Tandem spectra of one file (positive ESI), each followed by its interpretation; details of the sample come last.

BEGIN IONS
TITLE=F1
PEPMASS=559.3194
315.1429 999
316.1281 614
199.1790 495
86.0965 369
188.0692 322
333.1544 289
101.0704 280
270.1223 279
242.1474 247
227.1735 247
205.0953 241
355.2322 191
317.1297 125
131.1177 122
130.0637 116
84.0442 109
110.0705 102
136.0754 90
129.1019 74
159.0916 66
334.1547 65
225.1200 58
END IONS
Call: Small ions: 159.0916 C10H11N2+, 136.0754 C8H10NO+, 131.1177 C6H15N2O+, 101.0704 C4H9N2O+, 86.0965 C5H12N+, 84.0442 C4H6NO+. Possible markers: 86.0965 (leucine or isoleucine immonium). No confident formula. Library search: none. Elutes at 3.6 min.

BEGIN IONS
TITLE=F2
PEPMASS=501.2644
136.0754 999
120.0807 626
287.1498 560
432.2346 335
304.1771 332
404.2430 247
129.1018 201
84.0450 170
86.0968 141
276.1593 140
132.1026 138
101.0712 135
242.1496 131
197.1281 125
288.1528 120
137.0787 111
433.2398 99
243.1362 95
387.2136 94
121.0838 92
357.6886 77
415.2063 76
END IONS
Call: Small ions: 136.0754 C8H10NO+, 101.0712 C4H9N2O+, 86.0968 C5H12N+, 84.0450 C4H6NO+. Possible markers: 136.0754 (tyrosine immonium), 84.0450 (glutamate or glutamine fragment). No confident formula. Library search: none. Elutes at 3.6 min.

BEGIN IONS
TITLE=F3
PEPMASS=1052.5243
491.2405 999
735.3563 888
1052.5243 699 precursor
736.3594 400
326.1646 314 C19H27KO2+•
492.2439 271
806.3920 263
227.0983 239 C11H17NO2S+•
570.2807 191
562.2913 171
471.2145 170
887.4480 163
807.3950 124
245.1235 124 C15H19NS+•
217.1293 109
318.1749 103 C21H27K+•
737.3624 100
415.2253 91 C23H36KO4+
888.4512 90
534.2966 90
316.1591 90
788.3815 82
END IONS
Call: Best ion formula, uncertain: C52H87KNO14S2+. This ion alone may not settle the call. Elutes at 4.5 min.

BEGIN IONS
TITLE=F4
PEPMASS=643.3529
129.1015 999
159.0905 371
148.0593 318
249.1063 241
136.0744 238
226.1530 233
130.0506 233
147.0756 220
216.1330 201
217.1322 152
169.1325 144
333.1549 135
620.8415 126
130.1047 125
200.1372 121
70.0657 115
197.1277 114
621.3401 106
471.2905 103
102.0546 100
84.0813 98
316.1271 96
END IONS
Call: Small ions: 102.0546 C4H8NO2+, 84.0813 C5H10N+, 70.0657 C4H8N+. No confident formula. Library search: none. Elutes at 3.6 min.

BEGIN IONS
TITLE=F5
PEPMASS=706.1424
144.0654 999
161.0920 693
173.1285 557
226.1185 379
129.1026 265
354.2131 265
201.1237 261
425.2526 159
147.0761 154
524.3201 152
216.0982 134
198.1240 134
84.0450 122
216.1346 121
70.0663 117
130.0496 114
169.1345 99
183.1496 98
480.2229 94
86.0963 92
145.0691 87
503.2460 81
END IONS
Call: Small ions: 173.1285 C8H17N2O2+, 161.0920 C6H13N2O3+, 147.0761 C5H11N2O3+, 144.0654 C6H10NO3+, 130.0496 C5H8NO3+, 86.0963 C5H12N+, 84.0450 C4H6NO+. Candidate ion formulas, none certain: C22H32N3O23+, score 0.08. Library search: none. Elutes at 3.6 min.

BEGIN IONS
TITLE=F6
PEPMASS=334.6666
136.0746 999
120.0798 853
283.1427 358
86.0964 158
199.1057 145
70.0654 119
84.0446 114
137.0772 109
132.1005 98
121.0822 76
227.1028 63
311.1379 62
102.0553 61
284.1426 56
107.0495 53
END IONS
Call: Small ions: 107.0495 C7H7O+, 102.0553 C4H8NO2+, 86.0964 C5H12N+, 84.0446 C4H6NO+, 70.0654 C4H8N+. Possible markers: 86.0964 (leucine or isoleucine immonium). No confident formula. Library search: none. Elutes at 3.7 min.

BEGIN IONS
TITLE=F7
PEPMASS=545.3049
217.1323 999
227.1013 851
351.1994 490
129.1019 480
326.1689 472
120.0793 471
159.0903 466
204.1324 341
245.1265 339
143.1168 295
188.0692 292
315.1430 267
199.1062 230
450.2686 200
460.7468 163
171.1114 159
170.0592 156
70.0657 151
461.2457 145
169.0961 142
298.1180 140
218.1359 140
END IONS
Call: No confident formula. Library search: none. Elutes at 3.7 min.

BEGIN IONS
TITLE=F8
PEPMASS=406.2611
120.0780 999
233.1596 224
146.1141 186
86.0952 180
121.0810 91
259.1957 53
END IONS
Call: No confident formula. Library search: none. Elutes at 4.4 min.

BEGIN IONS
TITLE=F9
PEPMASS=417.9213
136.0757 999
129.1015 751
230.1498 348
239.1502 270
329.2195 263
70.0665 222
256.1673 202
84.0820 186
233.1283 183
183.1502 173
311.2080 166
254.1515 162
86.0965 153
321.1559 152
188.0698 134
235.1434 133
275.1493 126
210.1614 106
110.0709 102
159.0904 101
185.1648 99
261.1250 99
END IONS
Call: Small ions: 136.0757 C8H10NO+, 110.0709 C5H8N3+, 86.0965 C5H12N+. Possible markers: 136.0757 (tyrosine immonium), 86.0965 (leucine or isoleucine immonium). No confident formula. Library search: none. Elutes at 3.6 min.

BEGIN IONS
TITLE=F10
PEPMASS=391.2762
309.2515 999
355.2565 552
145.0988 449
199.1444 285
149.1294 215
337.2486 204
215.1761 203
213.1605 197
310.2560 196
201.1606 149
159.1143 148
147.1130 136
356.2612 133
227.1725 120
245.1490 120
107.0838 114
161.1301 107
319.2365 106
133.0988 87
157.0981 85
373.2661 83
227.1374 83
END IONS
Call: Small ions: 147.1130 C6H15N2O2+. No confident formula. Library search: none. Elutes at 5.7 min.

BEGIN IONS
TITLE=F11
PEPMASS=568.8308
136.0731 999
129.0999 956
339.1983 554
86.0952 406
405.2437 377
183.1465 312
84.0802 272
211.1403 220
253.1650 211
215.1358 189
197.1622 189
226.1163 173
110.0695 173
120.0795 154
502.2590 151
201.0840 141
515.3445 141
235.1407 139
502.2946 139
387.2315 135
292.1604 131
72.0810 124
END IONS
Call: Small ions: 72.0810 C4H10N+. No confident formula. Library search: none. Elutes at 3.9 min.

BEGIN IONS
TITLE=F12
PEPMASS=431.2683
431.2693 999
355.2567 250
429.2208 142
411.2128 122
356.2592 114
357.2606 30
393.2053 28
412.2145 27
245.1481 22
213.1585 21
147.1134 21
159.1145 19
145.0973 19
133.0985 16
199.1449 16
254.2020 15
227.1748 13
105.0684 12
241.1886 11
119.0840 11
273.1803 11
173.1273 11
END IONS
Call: Small ions: 147.1134 C6H15N2O2+, 145.0973 C6H13N2O2+. No confident formula. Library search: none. Elutes at 5.2 min.

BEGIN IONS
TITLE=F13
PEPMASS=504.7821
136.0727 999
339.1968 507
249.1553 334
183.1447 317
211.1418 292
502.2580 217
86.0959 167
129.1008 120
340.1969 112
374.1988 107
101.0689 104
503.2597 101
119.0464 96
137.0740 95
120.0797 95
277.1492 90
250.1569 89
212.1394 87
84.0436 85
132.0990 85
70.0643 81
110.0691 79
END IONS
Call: No confident formula. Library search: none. Elutes at 4.3 min.

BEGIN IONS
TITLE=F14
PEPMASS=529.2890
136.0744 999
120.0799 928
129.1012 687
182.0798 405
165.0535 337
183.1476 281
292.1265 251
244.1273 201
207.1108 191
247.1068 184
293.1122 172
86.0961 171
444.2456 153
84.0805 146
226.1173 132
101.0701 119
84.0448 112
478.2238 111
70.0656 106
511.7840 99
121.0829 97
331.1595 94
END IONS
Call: Small ions: 86.0961 C5H12N+, 84.0805 C5H10N+, 84.0448 C4H6NO+, 70.0656 C4H8N+. Possible markers: 86.0961 (leucine or isoleucine immonium). No confident formula. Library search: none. Elutes at 3.7 min.

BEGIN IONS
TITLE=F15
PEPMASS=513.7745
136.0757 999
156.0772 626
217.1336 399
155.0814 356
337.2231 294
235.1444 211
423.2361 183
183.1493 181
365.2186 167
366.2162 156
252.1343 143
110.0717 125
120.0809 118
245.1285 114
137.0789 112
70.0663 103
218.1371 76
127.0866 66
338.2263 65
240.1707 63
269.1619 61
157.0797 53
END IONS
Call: Small ions: 156.0772 C6H10N3O2+, 155.0814 C7H11N2O2+, 136.0757 C8H10NO+, 127.0866 C6H11N2O+, 110.0717 C5H8N3+. Possible markers: 136.0757 (tyrosine immonium). No confident formula. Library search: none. Elutes at 3.6 min.

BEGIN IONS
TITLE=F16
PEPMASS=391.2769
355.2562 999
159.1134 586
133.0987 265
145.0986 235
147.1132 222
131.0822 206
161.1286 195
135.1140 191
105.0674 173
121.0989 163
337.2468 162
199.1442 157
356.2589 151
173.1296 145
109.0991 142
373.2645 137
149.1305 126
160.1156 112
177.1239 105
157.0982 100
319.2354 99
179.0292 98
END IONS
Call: Losses from the precursor: 2 H2O to 355.2562. Small ions: 161.1286 C7H17N2O2+, 159.1134 C7H15N2O2+, 147.1132 C6H15N2O2+. No confident formula. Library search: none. Elutes at 5.0 min.

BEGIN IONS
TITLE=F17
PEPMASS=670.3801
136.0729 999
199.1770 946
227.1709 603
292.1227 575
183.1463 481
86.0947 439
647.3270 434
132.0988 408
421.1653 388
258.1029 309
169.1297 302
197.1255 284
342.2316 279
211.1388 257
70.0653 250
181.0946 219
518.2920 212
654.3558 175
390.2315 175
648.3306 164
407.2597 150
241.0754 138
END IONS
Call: Best ion formula, uncertain: C34H56NO12+. The call may need more than this one scan. Much of the strong signal is not assigned to this ion. Elutes at 4.6 min.

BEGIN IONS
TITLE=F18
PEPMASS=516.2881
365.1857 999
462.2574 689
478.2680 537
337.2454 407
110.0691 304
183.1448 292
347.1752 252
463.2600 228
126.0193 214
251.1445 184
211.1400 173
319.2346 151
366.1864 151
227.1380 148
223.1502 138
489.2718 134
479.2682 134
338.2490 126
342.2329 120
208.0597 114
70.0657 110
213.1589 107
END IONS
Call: Losses from the precursor: 3 H2O to 462.2574. Small ions: 70.0657 C4H8N+. No confident formula. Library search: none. Elutes at 4.4 min.

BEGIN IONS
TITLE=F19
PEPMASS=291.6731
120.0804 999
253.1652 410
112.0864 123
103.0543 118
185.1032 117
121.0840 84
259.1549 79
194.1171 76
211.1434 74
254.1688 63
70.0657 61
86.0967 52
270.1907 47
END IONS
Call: Small ions: 86.0967 C5H12N+, 70.0657 C4H8N+. No confident formula. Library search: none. Elutes at 3.6 min.

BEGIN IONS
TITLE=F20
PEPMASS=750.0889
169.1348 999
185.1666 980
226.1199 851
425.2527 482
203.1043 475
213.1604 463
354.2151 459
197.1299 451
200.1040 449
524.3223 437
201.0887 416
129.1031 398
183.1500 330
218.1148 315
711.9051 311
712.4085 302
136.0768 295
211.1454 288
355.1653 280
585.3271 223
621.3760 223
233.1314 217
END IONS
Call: No confident formula. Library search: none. Elutes at 3.5 min.

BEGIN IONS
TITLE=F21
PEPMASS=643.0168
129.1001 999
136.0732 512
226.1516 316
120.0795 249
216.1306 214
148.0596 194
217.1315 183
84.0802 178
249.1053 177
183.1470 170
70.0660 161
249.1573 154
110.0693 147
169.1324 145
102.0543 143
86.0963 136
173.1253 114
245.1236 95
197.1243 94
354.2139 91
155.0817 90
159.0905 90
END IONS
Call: Small ions: 155.0817 C7H11N2O2+, 86.0963 C5H12N+. No confident formula. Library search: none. Elutes at 3.8 min.

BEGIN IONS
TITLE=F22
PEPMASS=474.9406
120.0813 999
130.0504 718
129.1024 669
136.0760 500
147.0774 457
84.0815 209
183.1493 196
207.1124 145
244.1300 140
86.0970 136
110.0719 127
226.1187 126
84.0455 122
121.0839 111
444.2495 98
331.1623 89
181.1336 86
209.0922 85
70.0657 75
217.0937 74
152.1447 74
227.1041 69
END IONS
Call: Small ions: 136.0760 C8H10NO+, 130.0504 C5H8NO3+, 86.0970 C5H12N+, 70.0657 C4H8N+. Possible markers: 136.0760 (tyrosine immonium). No confident formula. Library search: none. Elutes at 3.5 min.

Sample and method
Sample origin: Mus musculus
Acquired on: impact
This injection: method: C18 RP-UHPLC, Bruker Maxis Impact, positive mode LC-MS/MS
Tags: GNPS, Metabolomics, mus musculus
